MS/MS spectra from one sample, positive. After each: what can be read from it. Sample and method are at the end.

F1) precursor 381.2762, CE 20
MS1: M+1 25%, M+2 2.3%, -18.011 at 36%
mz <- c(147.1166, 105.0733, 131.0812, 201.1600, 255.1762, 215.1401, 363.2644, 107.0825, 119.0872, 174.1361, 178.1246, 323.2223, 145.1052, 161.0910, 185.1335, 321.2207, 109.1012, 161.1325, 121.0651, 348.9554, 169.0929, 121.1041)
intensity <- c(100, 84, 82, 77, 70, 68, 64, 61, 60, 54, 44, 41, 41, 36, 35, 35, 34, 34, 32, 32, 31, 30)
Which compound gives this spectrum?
Low-mass fragments fit 161.1325 C12H17+, 161.0910 C6H13N2O3+, 147.1166 C11H15+, 131.0812 C5H11N2O2+, 109.1012 C8H13+. Ranked ion formulas (unconfirmed): C18H41N2O4S+ (score 0.14, explains 71%). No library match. It comes off at 2.6 min.

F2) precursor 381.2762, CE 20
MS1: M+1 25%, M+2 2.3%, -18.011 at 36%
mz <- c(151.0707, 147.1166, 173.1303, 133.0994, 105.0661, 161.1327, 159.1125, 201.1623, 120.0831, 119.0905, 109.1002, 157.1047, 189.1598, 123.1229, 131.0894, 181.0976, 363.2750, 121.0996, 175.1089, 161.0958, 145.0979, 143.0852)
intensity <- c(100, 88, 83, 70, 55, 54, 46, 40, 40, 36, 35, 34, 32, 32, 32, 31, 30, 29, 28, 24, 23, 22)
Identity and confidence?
Low-mass fragments fit 161.1327 C12H17+, 147.1166 C11H15+, 143.0852 C11H11+. No formula scored well. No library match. It comes off at 2.6 min.

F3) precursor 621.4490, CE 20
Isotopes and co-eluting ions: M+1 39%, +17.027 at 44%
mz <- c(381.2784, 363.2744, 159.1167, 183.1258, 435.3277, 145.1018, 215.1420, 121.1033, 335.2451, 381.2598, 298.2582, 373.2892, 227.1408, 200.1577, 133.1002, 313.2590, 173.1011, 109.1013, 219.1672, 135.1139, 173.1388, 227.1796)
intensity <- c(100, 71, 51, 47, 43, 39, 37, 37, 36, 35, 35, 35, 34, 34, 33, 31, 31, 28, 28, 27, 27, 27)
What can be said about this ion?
Low-mass fragments fit 173.1388 C7H17N4O+, 159.1167 C12H15+, 145.1018 C11H13+, 109.1013 C8H13+. No formula scored well. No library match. It comes off at 2.6 min.

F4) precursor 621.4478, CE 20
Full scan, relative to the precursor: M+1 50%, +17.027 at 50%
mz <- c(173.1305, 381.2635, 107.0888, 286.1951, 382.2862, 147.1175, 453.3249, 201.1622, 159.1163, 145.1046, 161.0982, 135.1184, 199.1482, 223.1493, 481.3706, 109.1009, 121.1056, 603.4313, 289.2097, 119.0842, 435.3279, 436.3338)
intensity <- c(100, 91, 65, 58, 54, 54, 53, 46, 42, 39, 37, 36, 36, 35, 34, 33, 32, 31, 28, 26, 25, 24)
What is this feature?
Low-mass fragments fit 159.1163 C12H15+, 147.1175 C11H15+, 109.1009 C8H13+. No formula scored well. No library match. It comes off at 2.6 min.

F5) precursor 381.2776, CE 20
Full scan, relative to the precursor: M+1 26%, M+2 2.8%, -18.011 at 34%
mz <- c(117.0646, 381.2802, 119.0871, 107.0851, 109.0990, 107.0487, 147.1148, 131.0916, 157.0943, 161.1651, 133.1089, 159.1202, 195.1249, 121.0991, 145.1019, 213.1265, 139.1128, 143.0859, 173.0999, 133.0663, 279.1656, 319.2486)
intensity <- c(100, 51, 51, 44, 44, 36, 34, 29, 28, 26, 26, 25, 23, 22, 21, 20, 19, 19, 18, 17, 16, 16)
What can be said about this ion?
Low-mass fragments fit 161.1651 C8H21N2O+, 145.1019 C11H13+, 143.0859 C11H11+, 139.1128 C9H15O+, 107.0851 C8H11+. No formula scored well. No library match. It comes off at 2.6 min.

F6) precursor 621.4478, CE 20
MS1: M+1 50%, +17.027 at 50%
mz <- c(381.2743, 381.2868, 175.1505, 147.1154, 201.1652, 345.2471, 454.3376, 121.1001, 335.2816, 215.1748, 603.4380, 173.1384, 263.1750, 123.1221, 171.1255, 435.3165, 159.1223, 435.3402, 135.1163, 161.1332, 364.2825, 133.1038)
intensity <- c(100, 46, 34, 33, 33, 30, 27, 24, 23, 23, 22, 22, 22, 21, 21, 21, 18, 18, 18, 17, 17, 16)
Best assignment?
Neutral losses: H2O to 603.4380. Low-mass fragments fit 161.1332 C12H17+, 135.1163 C10H15+. No formula scored well. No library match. It comes off at 2.6 min.

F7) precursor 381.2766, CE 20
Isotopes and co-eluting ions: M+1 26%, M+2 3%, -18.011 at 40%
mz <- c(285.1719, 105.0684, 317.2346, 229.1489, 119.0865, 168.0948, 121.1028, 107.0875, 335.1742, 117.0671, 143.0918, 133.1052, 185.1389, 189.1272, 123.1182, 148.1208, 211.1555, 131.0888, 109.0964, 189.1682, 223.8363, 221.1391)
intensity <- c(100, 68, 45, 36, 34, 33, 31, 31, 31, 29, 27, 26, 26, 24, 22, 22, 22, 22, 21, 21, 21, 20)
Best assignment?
Low-mass fragments fit 143.0918 C5H11N4O+, 119.0865 C9H11+. No formula scored well. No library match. It comes off at 2.6 min.

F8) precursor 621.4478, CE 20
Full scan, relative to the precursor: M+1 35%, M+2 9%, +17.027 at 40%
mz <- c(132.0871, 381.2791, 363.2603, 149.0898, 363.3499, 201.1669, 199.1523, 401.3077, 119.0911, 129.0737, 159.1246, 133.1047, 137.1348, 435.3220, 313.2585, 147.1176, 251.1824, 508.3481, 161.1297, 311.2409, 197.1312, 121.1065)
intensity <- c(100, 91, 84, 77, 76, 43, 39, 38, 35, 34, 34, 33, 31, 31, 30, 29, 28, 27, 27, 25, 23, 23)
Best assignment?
Low-mass fragments fit 147.1176 C11H15+. No formula scored well. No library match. It comes off at 2.6 min.

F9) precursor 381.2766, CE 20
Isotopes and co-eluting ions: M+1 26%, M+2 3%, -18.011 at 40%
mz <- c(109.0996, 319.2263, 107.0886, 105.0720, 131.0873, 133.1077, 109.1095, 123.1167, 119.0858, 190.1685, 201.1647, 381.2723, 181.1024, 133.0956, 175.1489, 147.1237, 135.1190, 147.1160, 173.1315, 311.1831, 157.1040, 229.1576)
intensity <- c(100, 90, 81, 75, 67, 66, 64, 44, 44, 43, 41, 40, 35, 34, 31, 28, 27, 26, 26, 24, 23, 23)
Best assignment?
Best ion formula, uncertain: C26H37O2+. Some main peaks are unassigned, so the spectrum may be mixed. It comes off at 2.6 min.

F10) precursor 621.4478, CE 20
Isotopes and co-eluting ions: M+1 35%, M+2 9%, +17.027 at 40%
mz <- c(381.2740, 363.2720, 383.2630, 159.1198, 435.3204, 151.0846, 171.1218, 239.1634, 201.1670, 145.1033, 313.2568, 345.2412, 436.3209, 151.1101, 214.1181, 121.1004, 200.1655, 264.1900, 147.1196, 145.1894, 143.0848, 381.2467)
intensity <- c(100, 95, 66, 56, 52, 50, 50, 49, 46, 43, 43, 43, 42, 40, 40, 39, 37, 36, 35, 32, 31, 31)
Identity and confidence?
Low-mass fragments fit 143.0848 C11H11+. No formula scored well. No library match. It comes off at 2.6 min.

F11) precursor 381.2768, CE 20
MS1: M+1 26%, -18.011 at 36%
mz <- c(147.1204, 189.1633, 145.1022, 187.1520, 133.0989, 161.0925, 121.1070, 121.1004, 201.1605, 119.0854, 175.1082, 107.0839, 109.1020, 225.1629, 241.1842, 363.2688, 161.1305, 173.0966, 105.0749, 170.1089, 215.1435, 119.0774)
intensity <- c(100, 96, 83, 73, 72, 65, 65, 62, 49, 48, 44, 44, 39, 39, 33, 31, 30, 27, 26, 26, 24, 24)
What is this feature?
Neutral losses: H2O to 363.2688. Low-mass fragments fit 145.1022 C11H13+, 119.0854 C9H11+, 109.1020 C8H13+. Ranked ion formulas (unconfirmed): C18H41N2O4S+ (score 0.14, explains 68%). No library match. It comes off at 2.6 min.

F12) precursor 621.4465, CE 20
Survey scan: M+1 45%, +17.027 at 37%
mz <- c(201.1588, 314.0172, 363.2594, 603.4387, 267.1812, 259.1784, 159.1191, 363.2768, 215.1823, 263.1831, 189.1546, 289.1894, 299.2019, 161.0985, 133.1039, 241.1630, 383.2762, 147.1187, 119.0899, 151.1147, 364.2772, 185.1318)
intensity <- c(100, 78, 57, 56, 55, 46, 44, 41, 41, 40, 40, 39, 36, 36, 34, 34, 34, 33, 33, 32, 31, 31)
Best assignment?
Neutral losses: H2O to 603.4387. No formula scored well. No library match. It comes off at 2.6 min.

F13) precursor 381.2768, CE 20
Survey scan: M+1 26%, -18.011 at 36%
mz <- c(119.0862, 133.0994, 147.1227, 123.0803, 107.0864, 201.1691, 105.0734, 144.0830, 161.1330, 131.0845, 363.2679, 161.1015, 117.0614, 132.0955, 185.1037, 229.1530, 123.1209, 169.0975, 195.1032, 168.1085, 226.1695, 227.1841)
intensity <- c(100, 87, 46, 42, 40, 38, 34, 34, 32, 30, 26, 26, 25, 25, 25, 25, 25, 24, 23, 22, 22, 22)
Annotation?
Neutral losses: H2O to 363.2679. Low-mass fragments fit 161.1330 C12H17+, 119.0862 C9H11+, 107.0864 C8H11+. No formula scored well. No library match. It comes off at 2.6 min.

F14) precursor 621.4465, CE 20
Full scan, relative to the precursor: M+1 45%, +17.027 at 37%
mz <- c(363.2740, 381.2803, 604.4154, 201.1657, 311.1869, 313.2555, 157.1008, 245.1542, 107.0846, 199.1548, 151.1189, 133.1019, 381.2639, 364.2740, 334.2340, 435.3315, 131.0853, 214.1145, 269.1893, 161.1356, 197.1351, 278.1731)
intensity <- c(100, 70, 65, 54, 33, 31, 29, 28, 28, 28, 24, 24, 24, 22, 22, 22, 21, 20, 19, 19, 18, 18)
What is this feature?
Low-mass fragments fit 157.1008 C12H13+, 133.1019 C10H13+, 131.0853 C10H11+. No formula scored well. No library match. It comes off at 2.6 min.

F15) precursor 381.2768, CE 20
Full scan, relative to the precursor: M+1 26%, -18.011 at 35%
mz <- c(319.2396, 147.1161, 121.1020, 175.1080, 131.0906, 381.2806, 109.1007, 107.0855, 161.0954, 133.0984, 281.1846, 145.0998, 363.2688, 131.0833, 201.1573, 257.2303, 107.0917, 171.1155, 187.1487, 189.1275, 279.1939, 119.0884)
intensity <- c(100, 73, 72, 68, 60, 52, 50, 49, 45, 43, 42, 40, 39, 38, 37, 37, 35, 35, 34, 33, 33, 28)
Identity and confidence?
Neutral losses: H2O to 363.2688. Low-mass fragments fit 121.1020 C9H13+, 109.1007 C8H13+, 107.0855 C8H11+. Ranked ion formulas (unconfirmed): C18H41N2O4S+ (score 0.09, explains 58%). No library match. It comes off at 2.7 min.

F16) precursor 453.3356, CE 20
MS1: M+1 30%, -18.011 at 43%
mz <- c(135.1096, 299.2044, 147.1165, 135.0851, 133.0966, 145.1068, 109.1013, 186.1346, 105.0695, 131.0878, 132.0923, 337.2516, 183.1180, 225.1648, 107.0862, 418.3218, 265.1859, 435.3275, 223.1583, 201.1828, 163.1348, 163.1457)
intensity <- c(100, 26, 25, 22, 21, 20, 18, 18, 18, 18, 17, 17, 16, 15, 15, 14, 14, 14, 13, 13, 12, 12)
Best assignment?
Best ion formula, uncertain: C30H45O3+. Some main peaks are unassigned, so the spectrum may be mixed. It comes off at 2.7 min.

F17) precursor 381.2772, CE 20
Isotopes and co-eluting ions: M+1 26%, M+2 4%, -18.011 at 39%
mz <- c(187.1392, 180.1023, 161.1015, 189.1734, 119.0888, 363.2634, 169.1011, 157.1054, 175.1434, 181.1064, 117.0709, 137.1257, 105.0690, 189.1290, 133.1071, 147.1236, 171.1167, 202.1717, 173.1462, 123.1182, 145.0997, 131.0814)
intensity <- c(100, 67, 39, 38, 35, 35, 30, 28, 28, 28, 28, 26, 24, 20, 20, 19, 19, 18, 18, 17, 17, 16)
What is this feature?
Low-mass fragments fit 171.1167 C13H15+, 169.1011 C13H13+, 147.1236 C5H15N4O+, 131.0814 C5H11N2O2+, 117.0709 C9H9+. No formula scored well. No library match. It comes off at 2.7 min.

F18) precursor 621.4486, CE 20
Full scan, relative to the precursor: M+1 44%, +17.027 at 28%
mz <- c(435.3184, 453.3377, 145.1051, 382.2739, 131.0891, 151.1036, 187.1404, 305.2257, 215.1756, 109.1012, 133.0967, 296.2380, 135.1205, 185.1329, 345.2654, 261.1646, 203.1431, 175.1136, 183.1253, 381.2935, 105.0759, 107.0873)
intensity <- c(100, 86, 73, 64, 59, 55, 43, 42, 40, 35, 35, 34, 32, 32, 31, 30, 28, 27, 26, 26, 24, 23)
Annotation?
Low-mass fragments fit 133.0967 C5H13N2O2+, 109.1012 C8H13+. No formula scored well. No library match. It comes off at 2.7 min.

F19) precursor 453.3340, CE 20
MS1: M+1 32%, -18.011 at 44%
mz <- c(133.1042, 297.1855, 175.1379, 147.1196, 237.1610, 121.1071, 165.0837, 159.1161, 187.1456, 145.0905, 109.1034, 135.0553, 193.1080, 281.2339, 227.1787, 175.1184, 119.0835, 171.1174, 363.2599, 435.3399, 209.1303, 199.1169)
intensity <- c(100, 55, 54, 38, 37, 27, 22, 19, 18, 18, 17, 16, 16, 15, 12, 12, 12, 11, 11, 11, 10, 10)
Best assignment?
Best ion formula, uncertain: C30H45O3+. Some main peaks are unassigned, so the spectrum may be mixed. It comes off at 2.7 min.

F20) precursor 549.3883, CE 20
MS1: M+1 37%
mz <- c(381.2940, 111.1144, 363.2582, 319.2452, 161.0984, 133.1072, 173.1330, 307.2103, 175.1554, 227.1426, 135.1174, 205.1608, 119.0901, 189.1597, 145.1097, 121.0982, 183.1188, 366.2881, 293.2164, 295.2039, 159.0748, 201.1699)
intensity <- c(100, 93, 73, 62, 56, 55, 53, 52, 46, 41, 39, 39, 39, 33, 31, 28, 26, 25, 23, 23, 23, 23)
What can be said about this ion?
Low-mass fragments fit 173.1330 C13H17+, 135.1174 C10H15+. No formula scored well. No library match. It comes off at 2.7 min.

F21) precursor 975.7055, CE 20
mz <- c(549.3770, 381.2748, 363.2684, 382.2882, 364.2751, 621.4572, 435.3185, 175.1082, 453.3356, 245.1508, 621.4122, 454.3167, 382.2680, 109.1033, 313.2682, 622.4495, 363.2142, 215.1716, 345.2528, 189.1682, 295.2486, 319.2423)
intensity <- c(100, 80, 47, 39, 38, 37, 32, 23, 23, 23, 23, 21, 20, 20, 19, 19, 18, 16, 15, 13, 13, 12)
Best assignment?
No formula scored well. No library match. The spectrum may be mixed. It comes off at 2.7 min.

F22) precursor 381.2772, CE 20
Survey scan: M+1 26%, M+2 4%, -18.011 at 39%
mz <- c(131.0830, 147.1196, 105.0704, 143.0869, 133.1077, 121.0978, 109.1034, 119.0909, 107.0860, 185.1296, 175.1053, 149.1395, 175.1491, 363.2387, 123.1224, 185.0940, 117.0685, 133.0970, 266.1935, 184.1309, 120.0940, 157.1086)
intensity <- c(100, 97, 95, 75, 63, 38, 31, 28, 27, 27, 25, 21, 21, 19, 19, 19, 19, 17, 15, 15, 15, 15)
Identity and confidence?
Low-mass fragments fit 149.1395 C5H17N4O+, 133.0970 C5H13N2O2+, 107.0860 C8H11+, 105.0704 C8H9+. No formula scored well. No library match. It comes off at 2.7 min.

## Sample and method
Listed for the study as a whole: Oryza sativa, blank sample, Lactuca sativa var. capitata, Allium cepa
Acquired on: Waters Xevo G2 Q-Tof
This injection: tissue: pericarp; biomaterial provider: Hoshi University; organism: Citrus sphaerocarpa
Dataset: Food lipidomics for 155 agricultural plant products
